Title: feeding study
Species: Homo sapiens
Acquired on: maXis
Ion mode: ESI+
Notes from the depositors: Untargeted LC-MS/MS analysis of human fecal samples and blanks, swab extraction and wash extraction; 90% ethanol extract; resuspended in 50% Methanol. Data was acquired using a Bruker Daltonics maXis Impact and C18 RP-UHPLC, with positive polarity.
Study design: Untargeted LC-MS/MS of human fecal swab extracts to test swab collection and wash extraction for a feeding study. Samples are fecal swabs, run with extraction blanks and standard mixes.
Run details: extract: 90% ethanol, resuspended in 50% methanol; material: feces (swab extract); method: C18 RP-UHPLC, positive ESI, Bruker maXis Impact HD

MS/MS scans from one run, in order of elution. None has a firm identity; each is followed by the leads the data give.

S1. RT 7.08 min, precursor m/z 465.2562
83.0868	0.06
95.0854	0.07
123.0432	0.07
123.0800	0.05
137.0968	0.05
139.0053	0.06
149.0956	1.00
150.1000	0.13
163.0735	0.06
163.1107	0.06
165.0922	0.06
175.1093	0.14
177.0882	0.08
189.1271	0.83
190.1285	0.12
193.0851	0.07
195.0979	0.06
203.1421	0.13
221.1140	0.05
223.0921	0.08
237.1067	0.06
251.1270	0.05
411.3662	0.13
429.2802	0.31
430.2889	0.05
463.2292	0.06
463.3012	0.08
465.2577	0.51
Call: Precursor loses HCl to 429.2802. Fragments with one fitting formula: 83.0868 C6H11+.

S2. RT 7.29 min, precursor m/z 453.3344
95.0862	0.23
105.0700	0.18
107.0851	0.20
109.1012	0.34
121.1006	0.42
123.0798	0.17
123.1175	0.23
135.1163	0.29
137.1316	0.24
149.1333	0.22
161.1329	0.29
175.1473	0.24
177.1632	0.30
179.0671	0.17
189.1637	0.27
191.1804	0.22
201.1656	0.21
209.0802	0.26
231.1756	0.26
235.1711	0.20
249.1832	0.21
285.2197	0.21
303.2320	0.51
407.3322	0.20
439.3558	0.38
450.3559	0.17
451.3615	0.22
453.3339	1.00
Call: Best ion formula, uncertain: C30H45O3+.
Peak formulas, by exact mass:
- 453.3339 C30H45O3+ (precursor)
- 407.3322 C29H43O+ (loss of CH2O2)
- 303.2320 C20H31O2+
- 285.2197 C20H29O+
- 249.1832 C16H25O2+
- 235.1711 C15H23O2+
- 231.1756 C16H23O+
- 201.1656 C15H21+
- 191.1804 C14H23+
- 189.1637 C14H21+
- 177.1632 C13H21+
- 175.1473 C13H19+
- 161.1329 C12H17+
- 149.1333 C11H17+
- 137.1316 C10H17+
- 135.1163 C10H15+
- 123.1175 C9H15+
- 123.0798 C8H11O+
- 121.1006 C9H13+
- 109.1012 C8H13+
- 107.0851 C8H11+
- 105.0700 C8H9+
- 95.0862 C7H11+

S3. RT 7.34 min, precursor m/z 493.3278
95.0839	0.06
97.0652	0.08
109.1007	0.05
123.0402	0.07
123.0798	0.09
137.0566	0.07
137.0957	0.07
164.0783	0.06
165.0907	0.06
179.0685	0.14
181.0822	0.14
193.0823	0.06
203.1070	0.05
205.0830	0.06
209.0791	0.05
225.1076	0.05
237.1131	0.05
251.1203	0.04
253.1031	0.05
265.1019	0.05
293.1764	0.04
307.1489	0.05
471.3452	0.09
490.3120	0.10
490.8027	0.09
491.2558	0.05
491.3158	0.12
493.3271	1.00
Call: Best ion formula, uncertain: C30H46NaO4+. Another ion of the same compound would help confirm this.
Peak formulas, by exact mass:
- 493.3271 C30H46NaO4+ (precursor)
- 293.1764 C17H25O4+
- 237.1131 C13H17O4+
- 225.1076 C10H18NaO4+
- 205.0830 C10H14NaO3+
- 203.1070 C13H15O2+
- 193.0823 C9H14NaO3+
- 181.0822 C8H14NaO3+
- 165.0907 C10H13O2+
- 137.0957 C9H13O+
- 137.0566 C6H10NaO2+
- 123.0402 C5H8NaO2+
- 109.1007 C8H13+
- 97.0652 C6H9O+

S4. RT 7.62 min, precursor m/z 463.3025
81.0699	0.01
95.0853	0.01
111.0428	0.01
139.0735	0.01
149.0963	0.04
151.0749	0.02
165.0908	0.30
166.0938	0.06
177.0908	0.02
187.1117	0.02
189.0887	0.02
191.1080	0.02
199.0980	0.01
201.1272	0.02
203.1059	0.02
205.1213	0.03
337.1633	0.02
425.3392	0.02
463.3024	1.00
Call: Best ion formula, uncertain: C27H43O6+. This spectrum alone may not be enough to confirm it.
Peak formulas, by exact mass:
- 463.3024 C27H43O6+ (precursor)
- 337.1633 C18H25O6+
- 205.1213 C13H17O2+
- 203.1059 C13H15O2+
- 201.1272 C14H17O+
- 199.0980 C10H15O4+
- 191.1080 C12H15O2+
- 187.1117 C13H15O+
- 177.0908 C11H13O2+
- 165.0908 C10H13O2+
- 151.0749 C9H11O2+
- 149.0963 C10H13O+
- 111.0428 C6H7O2+
- 95.0853 C7H11+
- 81.0699 C6H9+

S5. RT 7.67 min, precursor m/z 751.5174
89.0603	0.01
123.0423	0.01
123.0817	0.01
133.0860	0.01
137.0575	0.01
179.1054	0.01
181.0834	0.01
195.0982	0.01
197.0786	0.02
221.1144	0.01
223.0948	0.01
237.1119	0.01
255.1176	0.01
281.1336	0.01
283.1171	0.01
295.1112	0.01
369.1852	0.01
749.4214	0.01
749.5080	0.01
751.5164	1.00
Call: Best ion formula, uncertain: C37H76NaO13+. Another ion of the same compound would help confirm this.
Peak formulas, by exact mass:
- 751.5164 C37H76NaO13+ (precursor)
- 255.1176 C20H15+
- 133.0860 C6H13O3+
- 123.0817 C8H11O+
- 89.0603 C4H9O2+

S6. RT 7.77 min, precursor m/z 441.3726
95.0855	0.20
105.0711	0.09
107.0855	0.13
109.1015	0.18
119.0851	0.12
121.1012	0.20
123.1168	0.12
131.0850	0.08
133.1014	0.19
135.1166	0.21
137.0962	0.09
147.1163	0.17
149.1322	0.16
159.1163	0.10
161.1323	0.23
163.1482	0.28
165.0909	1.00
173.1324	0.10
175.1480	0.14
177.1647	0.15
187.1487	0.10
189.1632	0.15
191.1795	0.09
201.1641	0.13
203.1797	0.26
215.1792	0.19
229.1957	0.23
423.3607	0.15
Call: Tentatively Soyaspongenol C, CC1(C)C=CC2(C)CCC3(C)C(=CCC4C5(C)CCC(O)C(C)(CO)C5CCC43C)C2C1 or a related isomer (C30H48O2, [M+H]+).
Peak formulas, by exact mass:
- 423.3607 C30H47O+ (loss of H2O)
- 229.1957 C17H25+
- 215.1792 C16H23+
- 203.1797 C15H23+
- 201.1641 C15H21+
- 191.1795 C14H23+
- 189.1632 C14H21+
- 187.1487 C14H19+
- 177.1647 C13H21+
- 175.1480 C13H19+
- 173.1324 C13H17+
- 165.0909 C10H13O2+
- 163.1482 C12H19+
- 161.1323 C12H17+
- 159.1163 C12H15+
- 149.1322 C11H17+
- 147.1163 C11H15+
- 137.0962 C9H13O+
- 135.1166 C10H15+
- 133.1014 C10H13+
- 131.0850 C10H11+
- 123.1168 C9H15+
- 121.1012 C9H13+
- 119.0851 C9H11+
- 109.1015 C8H13+
- 107.0855 C8H11+
- 105.0711 C8H9+
- 95.0855 C7H11+
Chance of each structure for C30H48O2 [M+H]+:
- Soyaspongenol C, CC1(C)C=CC2(C)CCC3(C)C(=CCC4C5(C)CCC(O)C(C)(CO)C5CCC43C)C2C1, p=0.50
- allobetulone, CC1(C)CCC23CCC4(C)C(CCC5C6(C)CCC(=O)C(C)(C)C6CCC54C)C2C1OC3, p=0.05
- betulone, C=C(C)C1CCC2(CO)CCC3(C)C(CCC4C5(C)CCC(=O)C(C)(C)C5CCC43C)C12, p=0.04
- something else, p=0.41

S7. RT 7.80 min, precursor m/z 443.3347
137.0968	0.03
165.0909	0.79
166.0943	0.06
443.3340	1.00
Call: Ranked ion formulas (unconfirmed): C25H47O6+, score 0.55. The first would be C25H46O6 as [M+H]+. Assuming C25H47O6+: fragments: 165.0909 C10H13O2+, 137.0968 C9H13O+.

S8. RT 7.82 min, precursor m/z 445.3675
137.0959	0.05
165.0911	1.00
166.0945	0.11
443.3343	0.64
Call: C29H49O3+; most likely C29H48O3 as [M+H]+. No structure assigned.
Peak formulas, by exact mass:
- 165.0911 C10H13O2+
- 137.0959 C9H13O+
Chance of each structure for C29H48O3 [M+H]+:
- Cc1c(C)c2c(c(C)c1O)CCC(C)(CCCC(C)CCCC(C)CCCC(C)C=O)O2 (in silico), p=0.08
- Cc1c(C)c2c(c(C)c1O)CC(=O)C(C)(CCCC(C)CCCC(C)CCCC(C)C)O2, p=0.04
- Cc1c(C)c2c(c(C)c1O)CCC(C)(CCCC(C)CCCC(C)CCCC1(C)CO1)O2 (in silico), p=0.04
- something else, p=0.84

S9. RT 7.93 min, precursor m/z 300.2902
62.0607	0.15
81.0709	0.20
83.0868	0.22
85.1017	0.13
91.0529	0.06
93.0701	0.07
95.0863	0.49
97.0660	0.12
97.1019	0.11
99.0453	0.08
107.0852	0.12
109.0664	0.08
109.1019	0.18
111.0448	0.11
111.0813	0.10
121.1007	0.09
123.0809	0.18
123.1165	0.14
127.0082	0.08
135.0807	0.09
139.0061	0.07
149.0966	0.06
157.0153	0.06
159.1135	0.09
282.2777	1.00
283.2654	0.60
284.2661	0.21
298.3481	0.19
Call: Likely Palmitoylethanolamide, CCCCCCCCCCCCCCCC(=O)NCCO or a close isomer (C18H37NO2, [M+H]+). Class: Organonitrogen compounds.
Peak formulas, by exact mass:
- 283.2654 C18H35O2+ (loss of NH3)
- 282.2777 C18H36NO+ (loss of H2O)
- 123.1165 C9H15+
- 123.0809 C8H11O+
- 121.1007 C9H13+
- 111.0813 C7H11O+
- 109.1019 C8H13+
- 109.0664 C7H9O+
- 107.0852 C8H11+
- 99.0453 C5H7O2+
- 97.1019 C7H13+
- 97.0660 C6H9O+
- 95.0863 C7H11+
- 93.0701 C7H9+
- 91.0529 C7H7+
- 85.1017 C6H13+
- 83.0868 C6H11+
- 81.0709 C6H9+
- 62.0607 C2H8NO+
Chance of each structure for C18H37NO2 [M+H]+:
- Palmitoylethanolamide, CCCCCCCCCCCCCCCC(=O)NCCO, p=0.39
- N-(3-hydroxypropyl)pentadecanamide, CCCCCCCCCCCCCCC(=O)NCCCO, p=0.15
- N-(2-hydroxypropyl)pentadecanamide, CCCCCCCCCCCCCCC(=O)NCC(C)O, p=0.08
- something else, p=0.38

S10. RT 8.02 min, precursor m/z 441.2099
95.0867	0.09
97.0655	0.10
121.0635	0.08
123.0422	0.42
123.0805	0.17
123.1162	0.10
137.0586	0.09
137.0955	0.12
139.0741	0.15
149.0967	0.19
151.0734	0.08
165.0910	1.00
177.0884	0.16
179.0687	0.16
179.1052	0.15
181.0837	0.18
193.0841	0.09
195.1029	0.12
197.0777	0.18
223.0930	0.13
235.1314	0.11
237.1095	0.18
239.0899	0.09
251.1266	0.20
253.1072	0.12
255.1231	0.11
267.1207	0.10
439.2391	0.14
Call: C20H34NaO9+; most likely C20H34O9 as [M+Na]+. No structure assigned. This scan alone may not settle the call.
Peak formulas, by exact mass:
- 237.1095 C11H18NaO4+
- 223.0930 C10H16NaO4+
- 197.0777 C8H14NaO4+
- 195.1029 C11H15O3+
- 181.0837 C8H14NaO3+
- 177.0884 C9H14NaO2+
- 165.0910 C10H13O2+
- 151.0734 C7H12NaO2+
- 149.0967 C10H13O+
- 137.0955 C9H13O+
- 123.0805 C8H11O+
- 123.0422 C5H8NaO2+
- 97.0655 C6H9O+
- 95.0867 C7H11+

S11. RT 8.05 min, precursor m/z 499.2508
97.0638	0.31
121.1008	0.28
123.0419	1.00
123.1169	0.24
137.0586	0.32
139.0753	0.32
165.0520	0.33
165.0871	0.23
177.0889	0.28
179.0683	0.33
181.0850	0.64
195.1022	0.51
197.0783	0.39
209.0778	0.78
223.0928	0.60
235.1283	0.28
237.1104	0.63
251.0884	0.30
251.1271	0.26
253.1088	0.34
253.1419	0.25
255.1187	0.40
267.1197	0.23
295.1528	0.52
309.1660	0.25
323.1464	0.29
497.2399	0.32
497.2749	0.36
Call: Ranked ion formulas (unconfirmed): C23H40NaO10+, score 0.12.

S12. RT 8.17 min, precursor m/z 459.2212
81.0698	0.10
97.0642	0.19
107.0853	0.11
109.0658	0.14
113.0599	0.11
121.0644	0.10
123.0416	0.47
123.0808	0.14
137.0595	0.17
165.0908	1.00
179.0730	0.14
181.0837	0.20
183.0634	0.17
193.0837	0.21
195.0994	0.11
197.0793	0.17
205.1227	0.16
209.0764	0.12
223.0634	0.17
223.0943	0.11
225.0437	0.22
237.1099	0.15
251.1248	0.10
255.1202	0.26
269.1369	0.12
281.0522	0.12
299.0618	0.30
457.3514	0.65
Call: Unknown.

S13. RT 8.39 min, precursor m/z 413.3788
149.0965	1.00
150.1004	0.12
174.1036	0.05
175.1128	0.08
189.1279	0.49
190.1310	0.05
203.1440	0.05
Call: Likely alpha-Tocopherol, Cc1c(C)c2c(c(C)c1O)CCC(C)(CCCC(C)CCCC(C)CCCC(C)C)O2 or a close isomer (C29H50O2, [M+H-H2O]+).
Peak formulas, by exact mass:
- 203.1440 C14H19O+
- 189.1279 C13H17O+
- 175.1128 C12H15O+
- 149.0965 C10H13O+
Chance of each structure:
- alpha-Tocopherol, Cc1c(C)c2c(c(C)c1O)CCC(C)(CCCC(C)CCCC(C)CCCC(C)C)O2 as [M+H-H2O]+, p=0.47
- 2,5,7,8-tetramethyl-2-(4,8,12-trimethyltridecyl)chromene, Cc1cc(C)c2c(c1C)OC(C)(CCCC(C)CCCC(C)CCCC(C)C)C=C2 as [M+H]+ (in silico), p=0.04
- 2-hexadecyl-2,5,7,8-tetramethyl-3,4-dihydrochromen-6-ol, CCCCCCCCCCCCCCCCC1(C)CCc2c(C)c(O)c(C)c(C)c2O1 as [M+H-H2O]+, p=0.03
- Cc1cc(C)c2c(c1C)OC(C)(CCCC(C)CCCC(C)CCCC(C)C)C(O)C2 as [M+H-H2O]+, p=0.03
- Cc1c(C)c2c(c(C)c1O)CC(C)(CCCC(C)CCCC(C)CCCC(C)C)OC2 as [M+H-H2O]+, p=0.03
- something else, p=0.40

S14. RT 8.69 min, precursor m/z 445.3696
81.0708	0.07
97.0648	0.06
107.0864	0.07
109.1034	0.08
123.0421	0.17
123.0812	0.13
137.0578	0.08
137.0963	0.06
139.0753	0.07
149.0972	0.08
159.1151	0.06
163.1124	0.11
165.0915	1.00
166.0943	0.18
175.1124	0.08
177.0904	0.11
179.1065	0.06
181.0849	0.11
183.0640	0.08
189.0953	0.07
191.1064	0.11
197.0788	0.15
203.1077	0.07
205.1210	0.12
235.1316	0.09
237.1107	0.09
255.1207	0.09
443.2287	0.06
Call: C29H49O3+; most likely C29H48O3 as [M+H]+. No structure assigned.
Peak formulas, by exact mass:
- 235.1316 C14H19O3+
- 205.1210 C13H17O2+
- 203.1077 C13H15O2+
- 191.1064 C12H15O2+
- 181.0849 C10H13O3+
- 179.1065 C11H15O2+
- 177.0904 C11H13O2+
- 175.1124 C12H15O+
- 165.0915 C10H13O2+
- 163.1124 C11H15O+
- 149.0972 C10H13O+
- 139.0753 C8H11O2+
- 137.0963 C9H13O+
- 123.0812 C8H11O+
- 107.0864 C8H11+
- 97.0648 C6H9O+
- 81.0708 C6H9+

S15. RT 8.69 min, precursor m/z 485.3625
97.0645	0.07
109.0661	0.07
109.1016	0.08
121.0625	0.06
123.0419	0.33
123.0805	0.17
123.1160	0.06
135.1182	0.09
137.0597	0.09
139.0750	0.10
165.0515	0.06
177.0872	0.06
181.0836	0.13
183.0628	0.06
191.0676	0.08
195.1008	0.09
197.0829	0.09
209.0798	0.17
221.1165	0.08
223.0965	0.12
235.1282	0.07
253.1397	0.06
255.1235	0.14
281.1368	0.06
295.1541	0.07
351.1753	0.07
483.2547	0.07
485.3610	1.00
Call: C29H50NaO4+; most likely C29H50O4 as [M+Na]+. No structure assigned. Another ion of the same compound would help confirm this.
Peak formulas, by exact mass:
- 485.3610 C29H50NaO4+ (precursor)
- 253.1397 C12H22NaO4+
- 235.1282 C12H20NaO3+
- 197.0829 C10H13O4+
- 191.0676 C9H12NaO3+
- 183.0628 C7H12NaO4+
- 181.0836 C8H14NaO3+
- 177.0872 C9H14NaO2+
- 165.0515 C7H10NaO3+
- 139.0750 C8H11O2+
- 137.0597 C8H9O2+
- 135.1182 C10H15+
- 123.0805 C8H11O+
- 123.0419 C5H8NaO2+
- 121.0625 C6H10NaO+
- 109.1016 C8H13+
- 109.0661 C7H9O+
- 97.0645 C6H9O+

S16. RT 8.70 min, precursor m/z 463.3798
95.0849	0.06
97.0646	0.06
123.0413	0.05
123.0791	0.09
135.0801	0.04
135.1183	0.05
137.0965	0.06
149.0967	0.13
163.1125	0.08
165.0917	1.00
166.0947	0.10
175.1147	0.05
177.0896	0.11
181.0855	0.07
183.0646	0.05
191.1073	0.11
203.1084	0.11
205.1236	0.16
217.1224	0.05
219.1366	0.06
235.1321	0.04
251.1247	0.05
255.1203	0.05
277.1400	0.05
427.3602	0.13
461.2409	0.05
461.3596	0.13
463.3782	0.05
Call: C29H51O4+; most likely C29H50O4 as [M+H]+. No structure assigned. Class: Prenol lipids.
Peak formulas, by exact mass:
- 463.3782 C29H51O4+ (precursor)
- 427.3602 C29H47O2+ (loss of 2 H2O)
- 235.1321 C14H19O3+
- 219.1366 C14H19O2+
- 217.1224 C14H17O2+
- 205.1236 C13H17O2+
- 203.1084 C13H15O2+
- 191.1073 C12H15O2+
- 183.0646 C9H11O4+
- 181.0855 C10H13O3+
- 177.0896 C11H13O2+
- 165.0917 C10H13O2+
- 163.1125 C11H15O+
- 149.0967 C10H13O+
- 137.0965 C9H13O+
- 135.1183 C10H15+
- 135.0801 C9H11O+
- 123.0791 C8H11O+
- 97.0646 C6H9O+
- 95.0849 C7H11+
Chance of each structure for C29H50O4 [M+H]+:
- CC1=C(C)C(=O)C(CCC(C)(O)CCCC(C)CCCC(C)CCCC(C)CO)=C(C)C1=O, p=0.20
- CC1=C(C)C2(OO)OC(C)(CCCC(C)CCCC(C)CCCC(C)C)CCC2=C(C)C1=O, p=0.04
- Cc1c(C)c2c(c(C)c1O)CCC(C)(CCCC(C)CCCC(C)(O)CCCC(C)(C)O)O2, p=0.04
- Cc1c(C)c2c(c(C)c1O)CC(OO)C(C)(CCCC(C)CCCC(C)CCCC(C)C)O2, p=0.04
- something else, p=0.68

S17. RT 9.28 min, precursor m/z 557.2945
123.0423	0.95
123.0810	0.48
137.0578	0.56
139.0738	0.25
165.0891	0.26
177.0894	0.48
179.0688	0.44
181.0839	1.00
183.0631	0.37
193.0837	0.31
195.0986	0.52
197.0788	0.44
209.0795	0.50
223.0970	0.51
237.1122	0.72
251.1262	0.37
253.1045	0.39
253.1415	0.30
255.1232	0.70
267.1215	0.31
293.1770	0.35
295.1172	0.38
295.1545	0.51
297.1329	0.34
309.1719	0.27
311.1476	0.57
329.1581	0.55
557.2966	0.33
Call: Ranked ion formulas (unconfirmed): C26H46NaO11+, score 0.09.

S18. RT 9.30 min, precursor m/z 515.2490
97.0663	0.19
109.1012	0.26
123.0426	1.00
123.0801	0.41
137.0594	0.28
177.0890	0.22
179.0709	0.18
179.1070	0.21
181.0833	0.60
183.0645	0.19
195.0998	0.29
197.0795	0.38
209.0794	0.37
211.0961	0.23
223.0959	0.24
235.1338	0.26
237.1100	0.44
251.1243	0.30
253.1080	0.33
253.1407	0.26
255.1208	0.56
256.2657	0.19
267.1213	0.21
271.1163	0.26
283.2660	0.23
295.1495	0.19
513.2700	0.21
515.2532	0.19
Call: Best ion formula, uncertain: C21H35N6O9+. This spectrum alone may not be enough to confirm it.
Peak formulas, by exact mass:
- 235.1338 C14H19O3+
- 179.1070 C11H15O2+
- 179.0709 C10H11O3+
- 137.0594 C8H9O2+
- 123.0801 C8H11O+
- 109.1012 C8H13+
- 97.0663 C6H9O+

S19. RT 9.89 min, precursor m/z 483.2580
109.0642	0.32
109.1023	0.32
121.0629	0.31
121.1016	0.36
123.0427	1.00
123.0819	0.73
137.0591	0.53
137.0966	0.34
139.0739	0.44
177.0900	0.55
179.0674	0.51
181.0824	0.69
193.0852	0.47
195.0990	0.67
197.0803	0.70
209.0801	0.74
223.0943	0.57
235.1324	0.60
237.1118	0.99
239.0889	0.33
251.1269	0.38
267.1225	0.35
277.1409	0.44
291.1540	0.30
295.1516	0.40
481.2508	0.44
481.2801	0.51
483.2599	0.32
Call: Fragments with one fitting formula: 123.0819 C8H11O+, 121.1016 C9H13+, 109.1023 C8H13+.
